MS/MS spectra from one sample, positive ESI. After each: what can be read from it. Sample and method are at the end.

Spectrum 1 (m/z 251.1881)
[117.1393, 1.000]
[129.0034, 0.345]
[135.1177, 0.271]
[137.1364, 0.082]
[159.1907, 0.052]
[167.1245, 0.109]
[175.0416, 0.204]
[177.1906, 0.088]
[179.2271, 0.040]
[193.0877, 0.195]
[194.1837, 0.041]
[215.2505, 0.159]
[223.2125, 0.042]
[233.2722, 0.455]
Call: Fragments with one fitting formula: 117.1393 C6H17N2+. Retention time: 2.9 min.

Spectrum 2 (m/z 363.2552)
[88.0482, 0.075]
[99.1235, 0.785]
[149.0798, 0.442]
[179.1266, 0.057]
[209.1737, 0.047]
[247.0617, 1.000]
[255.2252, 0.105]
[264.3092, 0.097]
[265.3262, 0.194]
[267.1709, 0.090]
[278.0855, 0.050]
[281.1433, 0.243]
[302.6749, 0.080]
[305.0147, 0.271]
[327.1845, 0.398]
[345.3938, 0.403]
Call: Best ion formula, uncertain: C22H35O4+. A better scan would help confirm this. Much of the strong signal is not assigned to this ion. Retention time: 3.0 min.

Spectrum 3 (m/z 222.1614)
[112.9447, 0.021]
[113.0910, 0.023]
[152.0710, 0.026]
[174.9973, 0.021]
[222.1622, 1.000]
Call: Best ion formula, uncertain: C12H20N3O+. A better scan would help confirm this. Retention time: 3.2 min.

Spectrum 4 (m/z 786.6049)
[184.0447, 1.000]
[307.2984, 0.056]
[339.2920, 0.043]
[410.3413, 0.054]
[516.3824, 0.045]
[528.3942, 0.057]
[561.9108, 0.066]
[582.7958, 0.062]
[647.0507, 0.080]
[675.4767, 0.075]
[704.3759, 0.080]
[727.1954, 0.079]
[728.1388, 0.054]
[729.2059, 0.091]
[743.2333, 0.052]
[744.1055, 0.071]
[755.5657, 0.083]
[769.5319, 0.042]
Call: Best ion formula, uncertain: C44H85NO8P+. Estimated probability 0.59. Retention time: 5.6 min.
Assigned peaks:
  339.2920: C21H39O3+
  410.3413: C21H49NO4P+
  516.3824: C28H55NO5P+

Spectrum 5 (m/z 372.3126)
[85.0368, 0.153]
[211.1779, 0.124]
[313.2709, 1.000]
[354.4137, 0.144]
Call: Composition C21H42NO4+; not identified further. A better scan would help confirm this. Retention time: 6.0 min.

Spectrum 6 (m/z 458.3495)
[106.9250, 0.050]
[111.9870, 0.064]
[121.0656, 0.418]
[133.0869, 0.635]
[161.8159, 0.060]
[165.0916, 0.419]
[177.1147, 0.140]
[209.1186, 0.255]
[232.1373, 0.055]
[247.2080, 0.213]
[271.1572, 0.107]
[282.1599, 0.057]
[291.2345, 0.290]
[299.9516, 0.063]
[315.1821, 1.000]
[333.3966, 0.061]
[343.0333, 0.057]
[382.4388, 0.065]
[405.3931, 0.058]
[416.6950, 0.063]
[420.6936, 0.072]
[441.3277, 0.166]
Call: Tentative formulas, best first: C25H48NO6+ 0.67. Assuming C25H48NO6+: fragment formulas: 315.1821 C16H27O6+, 209.1186 C12H17O3+, 165.0916 C10H13O2+, 121.0656 C8H9O+. Retention time: 6.2 min.

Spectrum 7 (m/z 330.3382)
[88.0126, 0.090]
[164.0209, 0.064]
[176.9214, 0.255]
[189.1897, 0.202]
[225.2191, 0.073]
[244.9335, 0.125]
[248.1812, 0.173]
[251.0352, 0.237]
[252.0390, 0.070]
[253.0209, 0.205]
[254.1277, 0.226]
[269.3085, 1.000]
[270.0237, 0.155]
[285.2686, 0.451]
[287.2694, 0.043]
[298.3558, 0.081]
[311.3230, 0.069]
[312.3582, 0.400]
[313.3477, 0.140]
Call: Composition C20H44NO2+; not identified further. Much of the strong signal is not assigned to this ion. Retention time: 6.3 min.

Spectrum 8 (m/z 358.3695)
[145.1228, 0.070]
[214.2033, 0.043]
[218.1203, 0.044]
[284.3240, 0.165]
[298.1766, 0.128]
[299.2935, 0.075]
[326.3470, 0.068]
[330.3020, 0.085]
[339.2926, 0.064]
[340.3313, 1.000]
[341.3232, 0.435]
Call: Best ion formula, uncertain: C22H48NO2+. Retention time: 7.2 min.

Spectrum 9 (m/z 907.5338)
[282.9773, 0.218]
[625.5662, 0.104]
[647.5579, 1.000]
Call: Composition C47H81NaO13P+; not identified further. A better scan would help confirm this. Retention time: 16.0 min.

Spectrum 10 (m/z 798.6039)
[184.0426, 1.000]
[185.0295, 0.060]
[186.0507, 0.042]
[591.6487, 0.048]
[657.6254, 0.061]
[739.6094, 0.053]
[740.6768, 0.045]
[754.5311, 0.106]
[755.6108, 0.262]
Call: Best ion formula, uncertain: C45H85NO8P+. Retention time: 20.2 min.

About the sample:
Species: Homo sapiens
Mass spectrometer: LTQ Orbitrap Velos
Treatment: viral protein NSP6 plasmid
Time: 48 h
Strain: HEK293T
Material: cells
Data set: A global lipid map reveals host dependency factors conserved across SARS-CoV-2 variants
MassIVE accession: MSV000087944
